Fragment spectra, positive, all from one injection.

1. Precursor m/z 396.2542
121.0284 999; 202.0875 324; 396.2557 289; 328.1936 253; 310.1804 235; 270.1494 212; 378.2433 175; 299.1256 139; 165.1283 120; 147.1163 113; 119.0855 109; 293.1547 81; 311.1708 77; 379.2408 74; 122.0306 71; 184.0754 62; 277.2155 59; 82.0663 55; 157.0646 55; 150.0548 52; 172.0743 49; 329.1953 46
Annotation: C25H34NO3+; most likely C25H33NO3 as [M+H]+. No structure assigned. (p = 0.82). RT = 483 s.
Assigned peaks: m/z 396.2557 precursor; m/z 378.2433 C25H32NO2+ loss of H2O; m/z 310.1804 C20H24NO2+ loss of C5H10O; m/z 293.1547 C20H21O2+; m/z 277.2155 C18H29O2+; m/z 270.1494 C17H20NO2+; m/z 184.0754 C12H10NO+; m/z 165.1283 C11H17O+; m/z 157.0646 C11H9O+; m/z 150.0548 C8H8NO2+; m/z 147.1163 C11H15+; m/z 121.0284 C7H5O2+; m/z 119.0855 C9H11+

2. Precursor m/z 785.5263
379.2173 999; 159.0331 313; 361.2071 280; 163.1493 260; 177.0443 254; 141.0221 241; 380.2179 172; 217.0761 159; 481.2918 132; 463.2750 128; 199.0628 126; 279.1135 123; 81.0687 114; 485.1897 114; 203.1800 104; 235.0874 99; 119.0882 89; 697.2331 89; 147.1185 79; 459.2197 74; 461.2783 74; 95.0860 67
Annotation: Small ions: 95.0860 C7H11+. RT = 476 s

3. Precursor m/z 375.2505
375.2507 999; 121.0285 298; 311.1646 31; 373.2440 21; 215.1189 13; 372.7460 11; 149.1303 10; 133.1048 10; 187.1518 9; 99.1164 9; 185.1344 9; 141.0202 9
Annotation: Tentatively the lipid MG 18:3 (C21H36O4, [M+Na]+). This ion alone may not settle the call. (p = 0.64). RT = 490 s.
Assigned peaks: m/z 375.2507 precursor; m/z 121.0285 C7H5O2+

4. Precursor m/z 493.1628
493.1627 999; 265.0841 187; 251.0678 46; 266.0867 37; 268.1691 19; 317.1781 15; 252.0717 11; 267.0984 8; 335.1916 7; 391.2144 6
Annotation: C29H26NaO6+; most likely C29H26O6 as [M+Na]+. No structure assigned. Class: Coumarins and derivatives. (p = 0.82). RT = 482 s.
Assigned peaks: m/z 493.1627 precursor; m/z 267.0984 C15H16NaO3+; m/z 265.0841 C15H14NaO3+; m/z 251.0678 C14H12NaO3+

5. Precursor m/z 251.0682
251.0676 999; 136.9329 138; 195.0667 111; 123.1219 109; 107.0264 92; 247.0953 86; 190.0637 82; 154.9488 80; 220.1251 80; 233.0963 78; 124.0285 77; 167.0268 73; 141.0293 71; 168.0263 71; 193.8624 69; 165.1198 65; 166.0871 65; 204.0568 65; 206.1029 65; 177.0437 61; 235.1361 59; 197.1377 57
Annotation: Not annotated. RT = 478 s

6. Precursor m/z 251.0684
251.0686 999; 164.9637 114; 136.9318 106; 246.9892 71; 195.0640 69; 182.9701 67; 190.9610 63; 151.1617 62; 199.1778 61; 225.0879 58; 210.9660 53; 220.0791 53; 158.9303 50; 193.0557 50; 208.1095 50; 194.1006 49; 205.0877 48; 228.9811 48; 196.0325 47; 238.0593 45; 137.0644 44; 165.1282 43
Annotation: Tentative composition C14H12NaO3+. This ion alone may not settle the call. RT = 480 s

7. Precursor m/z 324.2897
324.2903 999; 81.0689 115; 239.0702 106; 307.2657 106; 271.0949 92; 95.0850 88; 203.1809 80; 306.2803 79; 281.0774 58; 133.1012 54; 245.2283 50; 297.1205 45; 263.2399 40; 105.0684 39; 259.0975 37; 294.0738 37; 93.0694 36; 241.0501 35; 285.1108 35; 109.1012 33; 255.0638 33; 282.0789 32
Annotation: C20H38NO2+; most likely C20H37NO2 as [M+H]+. No structure assigned. RT = 488 s

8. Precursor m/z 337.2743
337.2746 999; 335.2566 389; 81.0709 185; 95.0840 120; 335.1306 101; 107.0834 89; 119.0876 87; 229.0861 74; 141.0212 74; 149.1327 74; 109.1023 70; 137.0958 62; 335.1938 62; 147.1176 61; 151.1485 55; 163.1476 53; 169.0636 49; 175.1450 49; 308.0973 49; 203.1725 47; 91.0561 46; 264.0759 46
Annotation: Composition C21H37O3+; not identified further. RT = 484 s

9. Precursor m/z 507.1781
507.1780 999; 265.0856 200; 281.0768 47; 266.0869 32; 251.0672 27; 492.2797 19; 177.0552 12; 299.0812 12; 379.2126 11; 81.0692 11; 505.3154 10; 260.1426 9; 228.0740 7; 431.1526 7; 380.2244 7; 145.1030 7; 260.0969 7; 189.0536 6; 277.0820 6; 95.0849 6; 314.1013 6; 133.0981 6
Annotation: Tentative composition C30H28NaO6+. A better scan would help confirm this. (p = 0.84). RT = 491 s.
Assigned peaks: m/z 507.1780 precursor; m/z 281.0768 C15H14NaO4+; m/z 265.0856 C17H13O3+; m/z 251.0672 C14H12NaO3+; m/z 177.0552 C10H9O3+; m/z 81.0692 C6H9+

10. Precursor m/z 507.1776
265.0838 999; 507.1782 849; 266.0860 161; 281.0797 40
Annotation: Tentative composition C30H28NaO6+. (p = 0.86). RT = 493 s.
Assigned peaks: m/z 507.1782 precursor; m/z 265.0838 C15H14NaO3+

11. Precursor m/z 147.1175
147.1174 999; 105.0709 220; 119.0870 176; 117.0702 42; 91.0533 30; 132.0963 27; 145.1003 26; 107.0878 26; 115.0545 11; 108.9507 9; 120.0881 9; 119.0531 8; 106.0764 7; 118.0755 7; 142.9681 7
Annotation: Composition C11H15+; not identified further. A better scan would help confirm this. RT = 475 s

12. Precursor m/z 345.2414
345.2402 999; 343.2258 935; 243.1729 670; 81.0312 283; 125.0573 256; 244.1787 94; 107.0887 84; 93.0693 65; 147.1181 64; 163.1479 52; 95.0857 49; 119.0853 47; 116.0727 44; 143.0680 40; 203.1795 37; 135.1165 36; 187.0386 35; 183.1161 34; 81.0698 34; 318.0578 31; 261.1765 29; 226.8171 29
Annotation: C20H34NaO3+; most likely C20H34O3 as [M+Na]+. No structure assigned. (p = 0.70). RT = 497 s.
Assigned peaks: m/z 345.2402 precursor; m/z 163.1479 C12H19+; m/z 143.0680 C5H12NaO3+; m/z 125.0573 C5H10NaO2+; m/z 119.0853 C9H11+; m/z 95.0857 C7H11+; m/z 93.0693 C7H9+; m/z 81.0312 C3H6NaO+
Possible structures for C20H34O3 [M+Na]+ (probability): CC(C)CC(=O)OC1CC(C)(C)C2CCC3(C)CC12CCC3O, p=0.06; CC(C)CC(=O)OC1CC2(C)OC(C)(C)C1CC1C(C)CCC12, p=0.06; CC1=CCC2(C)CCC(O)(C(C)C)C2C(OC(=O)CC(C)C)C1, p=0.04; other, p=0.84

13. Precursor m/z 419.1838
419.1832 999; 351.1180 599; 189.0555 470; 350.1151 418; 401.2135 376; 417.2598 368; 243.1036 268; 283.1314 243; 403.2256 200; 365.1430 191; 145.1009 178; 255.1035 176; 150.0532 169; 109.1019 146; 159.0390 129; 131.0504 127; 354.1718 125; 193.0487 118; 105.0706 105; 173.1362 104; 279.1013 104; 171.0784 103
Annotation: Composition C24H28NaO5+; not identified further. A better scan would help confirm this. RT = 483 s

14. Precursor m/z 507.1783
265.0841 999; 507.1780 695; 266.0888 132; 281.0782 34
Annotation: Tentative composition C30H28NaO6+. (p = 0.64). RT = 494 s.
Assigned peaks: m/z 507.1780 precursor; m/z 265.0841 C15H14NaO3+

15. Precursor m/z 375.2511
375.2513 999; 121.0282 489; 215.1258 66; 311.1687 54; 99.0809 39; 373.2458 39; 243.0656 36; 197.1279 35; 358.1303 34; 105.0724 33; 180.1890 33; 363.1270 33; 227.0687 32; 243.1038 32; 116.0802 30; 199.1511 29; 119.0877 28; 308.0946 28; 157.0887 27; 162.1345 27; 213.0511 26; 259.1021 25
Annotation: Tentatively the lipid MG 18:3 (C21H36O4, [M+Na]+). This ion alone may not settle the call. (p = 0.54). RT = 491 s.
Assigned peaks: m/z 375.2513 precursor; m/z 215.1258 C9H20NaO4+; m/z 121.0282 C7H5O2+; m/z 99.0809 C6H11O+

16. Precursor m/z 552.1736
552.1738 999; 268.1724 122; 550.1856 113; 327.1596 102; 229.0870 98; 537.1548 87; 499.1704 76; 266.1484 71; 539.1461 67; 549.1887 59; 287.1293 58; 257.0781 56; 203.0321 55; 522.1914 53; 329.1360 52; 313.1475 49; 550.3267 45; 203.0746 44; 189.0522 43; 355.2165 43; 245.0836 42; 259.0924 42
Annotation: No confident match or formula. RT = 485 s

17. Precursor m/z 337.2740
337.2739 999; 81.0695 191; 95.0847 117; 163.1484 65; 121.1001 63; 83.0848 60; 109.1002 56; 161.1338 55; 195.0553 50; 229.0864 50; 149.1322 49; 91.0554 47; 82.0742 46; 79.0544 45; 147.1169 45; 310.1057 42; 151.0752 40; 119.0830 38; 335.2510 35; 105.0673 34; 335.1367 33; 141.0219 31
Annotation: Composition C21H37O3+; not identified further. RT = 481 s

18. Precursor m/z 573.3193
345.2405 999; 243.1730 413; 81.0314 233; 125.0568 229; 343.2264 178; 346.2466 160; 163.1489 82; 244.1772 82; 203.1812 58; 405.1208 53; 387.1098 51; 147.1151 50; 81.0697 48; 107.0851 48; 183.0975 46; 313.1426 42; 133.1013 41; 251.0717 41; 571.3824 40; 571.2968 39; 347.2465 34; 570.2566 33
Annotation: Tentative composition C34H46NaO6+. (p = 0.59). RT = 486 s.
Assigned peaks: m/z 343.2264 C22H31O3+; m/z 163.1489 C12H19+; m/z 133.1013 C10H13+; m/z 125.0568 C5H10NaO2+; m/z 107.0851 C8H11+; m/z 81.0697 C6H9+; m/z 81.0314 C3H6NaO+

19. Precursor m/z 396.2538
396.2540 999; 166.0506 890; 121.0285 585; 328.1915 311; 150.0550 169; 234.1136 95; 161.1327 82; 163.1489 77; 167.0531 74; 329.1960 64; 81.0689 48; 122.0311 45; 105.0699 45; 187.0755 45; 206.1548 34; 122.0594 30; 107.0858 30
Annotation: Tentative composition C25H34NO3+. (p = 0.89). RT = 495 s.
Assigned peaks: m/z 396.2540 precursor; m/z 328.1915 C20H26NO3+ loss of C5H8; m/z 234.1136 C13H16NO3+; m/z 187.0755 C12H11O2+; m/z 166.0506 C8H8NO3+; m/z 163.1489 C12H19+; m/z 161.1327 C12H17+; m/z 150.0550 C8H8NO2+; m/z 121.0285 C7H5O2+; m/z 105.0699 C8H9+; m/z 81.0689 C6H9+

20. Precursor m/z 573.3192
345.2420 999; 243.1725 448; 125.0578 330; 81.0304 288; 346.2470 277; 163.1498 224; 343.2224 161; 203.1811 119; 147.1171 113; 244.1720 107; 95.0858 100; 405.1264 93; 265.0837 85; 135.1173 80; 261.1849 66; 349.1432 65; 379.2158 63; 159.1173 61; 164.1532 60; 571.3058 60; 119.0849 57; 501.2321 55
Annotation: Tentative composition C34H46NaO6+. (p = 0.59). RT = 485 s.
Assigned peaks: m/z 349.1432 C22H21O4+; m/z 345.2420 C22H33O3+; m/z 343.2224 C20H32NaO3+; m/z 265.0837 C15H14NaO3+; m/z 261.1849 C17H25O2+; m/z 243.1725 C15H24NaO+; m/z 159.1173 C12H15+; m/z 147.1171 C11H15+; m/z 135.1173 C10H15+; m/z 125.0578 C5H10NaO2+; m/z 119.0849 C9H11+; m/z 95.0858 C7H11+; m/z 81.0304 C3H6NaO+

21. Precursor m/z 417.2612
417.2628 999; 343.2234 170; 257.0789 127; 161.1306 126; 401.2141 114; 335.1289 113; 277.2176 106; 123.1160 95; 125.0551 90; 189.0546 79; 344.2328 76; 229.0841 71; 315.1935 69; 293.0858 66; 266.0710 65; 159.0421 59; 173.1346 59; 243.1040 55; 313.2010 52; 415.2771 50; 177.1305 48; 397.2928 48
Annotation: Tentative composition C23H38NaO5+. RT = 490 s

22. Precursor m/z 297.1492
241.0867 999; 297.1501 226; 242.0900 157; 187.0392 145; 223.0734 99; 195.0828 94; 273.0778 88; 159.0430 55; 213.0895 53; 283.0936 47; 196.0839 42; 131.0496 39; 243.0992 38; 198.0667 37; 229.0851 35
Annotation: Tentative composition C19H21O3+. A better scan would help confirm this. (p = 0.90). RT = 485 s.
Assigned peaks: m/z 297.1501 precursor; m/z 241.0867 C15H13O3+ loss of C4H8; m/z 187.0392 C11H7O3+

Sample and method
Species: Citrus sinensis
Acquired on: maXis 4G
Preparation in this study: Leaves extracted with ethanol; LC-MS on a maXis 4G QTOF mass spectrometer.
Extract: ethanol
Method: maXis 4G LC-MS
Material: leaf
Study: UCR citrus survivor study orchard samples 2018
